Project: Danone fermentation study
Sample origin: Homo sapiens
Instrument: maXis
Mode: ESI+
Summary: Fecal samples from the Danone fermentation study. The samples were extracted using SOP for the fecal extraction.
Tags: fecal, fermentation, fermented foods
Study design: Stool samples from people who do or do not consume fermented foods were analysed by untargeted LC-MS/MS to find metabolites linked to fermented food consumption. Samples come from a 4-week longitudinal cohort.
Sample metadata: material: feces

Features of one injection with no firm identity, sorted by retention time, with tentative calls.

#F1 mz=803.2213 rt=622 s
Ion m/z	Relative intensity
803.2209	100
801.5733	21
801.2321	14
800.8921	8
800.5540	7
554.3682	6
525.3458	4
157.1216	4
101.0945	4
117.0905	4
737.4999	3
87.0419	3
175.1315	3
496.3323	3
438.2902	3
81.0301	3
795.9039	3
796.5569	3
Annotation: Low-mass fragments fit 157.1216 C9H17O2+, 117.0905 C6H13O2+.

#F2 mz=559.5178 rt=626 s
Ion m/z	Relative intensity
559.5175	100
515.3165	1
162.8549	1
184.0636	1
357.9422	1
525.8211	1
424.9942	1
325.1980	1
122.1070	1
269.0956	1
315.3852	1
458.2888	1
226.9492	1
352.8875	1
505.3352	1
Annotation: Tentative composition C34H68N2NaO2+. This ion alone may not settle the call.

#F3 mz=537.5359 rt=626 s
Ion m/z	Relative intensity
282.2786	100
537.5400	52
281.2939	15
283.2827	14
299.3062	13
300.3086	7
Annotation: Candidate ion formulas, none certain: C34H69N2O2+ 0.26.

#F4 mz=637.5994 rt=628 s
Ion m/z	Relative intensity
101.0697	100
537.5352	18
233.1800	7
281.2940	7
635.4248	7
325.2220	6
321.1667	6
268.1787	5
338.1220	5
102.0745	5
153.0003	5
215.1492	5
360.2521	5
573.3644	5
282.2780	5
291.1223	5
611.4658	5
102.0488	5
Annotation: Likely inorganic or metal-containing ion. A better scan would help confirm this.

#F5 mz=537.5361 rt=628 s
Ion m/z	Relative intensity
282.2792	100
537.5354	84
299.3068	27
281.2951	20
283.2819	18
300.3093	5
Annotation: The ion is C34H69N2O2+. A better scan would help confirm this.

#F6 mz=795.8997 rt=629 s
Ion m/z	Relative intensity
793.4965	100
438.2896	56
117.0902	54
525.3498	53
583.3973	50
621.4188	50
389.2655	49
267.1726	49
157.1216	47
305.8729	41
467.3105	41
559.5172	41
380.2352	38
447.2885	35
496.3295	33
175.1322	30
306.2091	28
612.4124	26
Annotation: Low-mass fragments fit 157.1216 C9H17O2+, 117.0902 C6H13O2+.

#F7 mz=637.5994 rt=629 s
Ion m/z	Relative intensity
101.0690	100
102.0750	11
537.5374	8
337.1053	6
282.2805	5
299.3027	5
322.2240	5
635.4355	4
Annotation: Likely inorganic or metal-containing ion. A better scan would help confirm this.

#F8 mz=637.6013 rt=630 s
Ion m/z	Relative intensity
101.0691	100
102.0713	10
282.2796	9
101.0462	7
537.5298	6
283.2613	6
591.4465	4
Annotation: Likely inorganic or metal-containing ion. A better scan would help confirm this.

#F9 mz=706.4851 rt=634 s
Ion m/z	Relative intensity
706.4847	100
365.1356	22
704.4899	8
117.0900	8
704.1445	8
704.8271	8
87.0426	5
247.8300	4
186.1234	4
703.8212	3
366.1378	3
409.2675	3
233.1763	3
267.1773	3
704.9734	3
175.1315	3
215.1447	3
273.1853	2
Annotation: Low-mass fragments fit 117.0900 C6H13O2+.

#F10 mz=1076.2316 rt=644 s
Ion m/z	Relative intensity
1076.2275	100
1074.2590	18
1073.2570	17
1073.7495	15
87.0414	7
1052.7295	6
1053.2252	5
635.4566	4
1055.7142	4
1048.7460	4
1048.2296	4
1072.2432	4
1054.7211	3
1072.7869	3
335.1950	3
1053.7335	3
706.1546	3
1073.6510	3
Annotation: Neutral losses: CO to 1048.2296.

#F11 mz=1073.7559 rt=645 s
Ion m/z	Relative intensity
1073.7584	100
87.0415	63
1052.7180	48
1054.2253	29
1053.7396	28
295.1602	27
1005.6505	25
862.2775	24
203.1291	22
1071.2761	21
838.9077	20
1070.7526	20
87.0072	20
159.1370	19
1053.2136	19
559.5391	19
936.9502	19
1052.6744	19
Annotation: Low-mass fragments fit 159.1370 C9H19O2+, 87.0072 C3H3O3+.

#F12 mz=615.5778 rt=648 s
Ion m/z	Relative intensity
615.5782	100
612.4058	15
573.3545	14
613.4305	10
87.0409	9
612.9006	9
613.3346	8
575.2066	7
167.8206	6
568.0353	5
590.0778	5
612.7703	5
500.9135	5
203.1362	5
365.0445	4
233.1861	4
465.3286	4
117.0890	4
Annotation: Tentative composition C38H76N2NaO2+. This ion alone may not settle the call.

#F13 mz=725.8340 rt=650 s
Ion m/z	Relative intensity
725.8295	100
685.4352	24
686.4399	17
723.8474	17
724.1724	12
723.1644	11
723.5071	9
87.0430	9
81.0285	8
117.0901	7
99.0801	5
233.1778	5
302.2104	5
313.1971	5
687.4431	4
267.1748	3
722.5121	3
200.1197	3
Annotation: Low-mass fragments fit 117.0901 C6H13O2+, 99.0801 C6H11O+, 87.0430 C4H7O2+.

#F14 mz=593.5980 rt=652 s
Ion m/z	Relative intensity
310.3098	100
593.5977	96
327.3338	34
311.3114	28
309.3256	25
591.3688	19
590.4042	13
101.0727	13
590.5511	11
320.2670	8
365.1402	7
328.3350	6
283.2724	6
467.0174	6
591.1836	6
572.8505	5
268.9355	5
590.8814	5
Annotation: Tentatively CCCCCCCCCCCCCCCCCC(=O)NCCNC(=O)CCCCCCCCCCCCCCCCC or a related isomer (C38H76N2O2, [M+H]+).
Ranked candidates for C38H76N2O2 [M+H]+: 62% CCCCCCCCCCCCCCCCCC(=O)NCCNC(=O)CCCCCCCCCCCCCCCCC; 4% CC(C)CCCCCCCCCCCCCCC(=O)NCCNC(=O)CCCCCCCCCCCCCCC(C)C; 34% other
Assigned peaks: 283.2724 C17H35N2O+; 309.3256 C20H41N2+; 310.3098 C20H40NO+; 593.5977 C38H77N2O2+ precursor

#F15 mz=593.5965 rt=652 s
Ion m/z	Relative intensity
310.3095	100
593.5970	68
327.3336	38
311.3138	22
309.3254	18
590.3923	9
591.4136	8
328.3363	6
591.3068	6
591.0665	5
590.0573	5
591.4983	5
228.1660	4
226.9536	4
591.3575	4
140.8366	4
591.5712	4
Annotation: Tentatively CCCCCCCCCCCCCCCCCC(=O)NCCNC(=O)CCCCCCCCCCCCCCCCC or a related isomer (C38H76N2O2, [M+H]+). A better scan would help confirm this.
Ranked candidates for C38H76N2O2 [M+H]+: 62% CCCCCCCCCCCCCCCCCC(=O)NCCNC(=O)CCCCCCCCCCCCCCCCC; 7% CC(C)CCCCCCCCCCCCCCC(=O)NCCNC(=O)CCCCCCCCCCCCCCC(C)C; 31% other
Assigned peaks: 309.3254 C20H41N2+; 310.3095 C20H40NO+; 593.5970 C38H77N2O2+ precursor

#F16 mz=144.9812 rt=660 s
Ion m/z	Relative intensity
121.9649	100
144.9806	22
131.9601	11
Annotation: Likely inorganic or metal-containing ion.

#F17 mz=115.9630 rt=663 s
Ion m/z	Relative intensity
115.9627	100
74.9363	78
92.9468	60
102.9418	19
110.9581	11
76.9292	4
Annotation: Likely inorganic or metal-containing ion. A better scan would help confirm this.

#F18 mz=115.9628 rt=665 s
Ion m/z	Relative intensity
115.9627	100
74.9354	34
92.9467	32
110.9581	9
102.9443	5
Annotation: Likely inorganic or metal-containing ion. A better scan would help confirm this.

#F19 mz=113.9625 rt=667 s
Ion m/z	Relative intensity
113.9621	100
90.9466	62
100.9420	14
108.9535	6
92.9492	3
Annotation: Likely inorganic or metal-containing ion.

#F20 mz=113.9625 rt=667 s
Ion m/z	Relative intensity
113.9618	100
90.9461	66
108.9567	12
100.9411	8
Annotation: Likely inorganic or metal-containing ion.

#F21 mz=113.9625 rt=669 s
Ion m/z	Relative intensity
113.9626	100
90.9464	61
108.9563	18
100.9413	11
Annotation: Likely inorganic or metal-containing ion.

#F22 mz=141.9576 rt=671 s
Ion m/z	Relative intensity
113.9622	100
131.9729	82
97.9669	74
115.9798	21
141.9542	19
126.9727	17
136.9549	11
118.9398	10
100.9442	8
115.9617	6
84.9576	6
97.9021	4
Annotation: Likely inorganic or metal-containing ion.

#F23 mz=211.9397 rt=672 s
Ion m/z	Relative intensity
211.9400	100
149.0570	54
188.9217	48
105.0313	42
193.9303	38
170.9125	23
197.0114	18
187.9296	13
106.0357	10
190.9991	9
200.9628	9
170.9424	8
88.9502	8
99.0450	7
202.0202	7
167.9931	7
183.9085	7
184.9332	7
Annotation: Likely inorganic or metal-containing ion. A better scan would help confirm this.

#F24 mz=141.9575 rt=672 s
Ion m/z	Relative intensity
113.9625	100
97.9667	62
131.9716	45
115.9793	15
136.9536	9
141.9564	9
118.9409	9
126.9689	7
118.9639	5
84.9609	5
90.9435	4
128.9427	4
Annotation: Likely inorganic or metal-containing ion.

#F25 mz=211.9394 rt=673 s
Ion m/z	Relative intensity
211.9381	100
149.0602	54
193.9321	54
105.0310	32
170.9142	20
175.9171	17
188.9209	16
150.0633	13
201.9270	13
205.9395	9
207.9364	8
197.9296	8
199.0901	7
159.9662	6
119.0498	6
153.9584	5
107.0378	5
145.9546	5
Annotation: Likely inorganic or metal-containing ion.
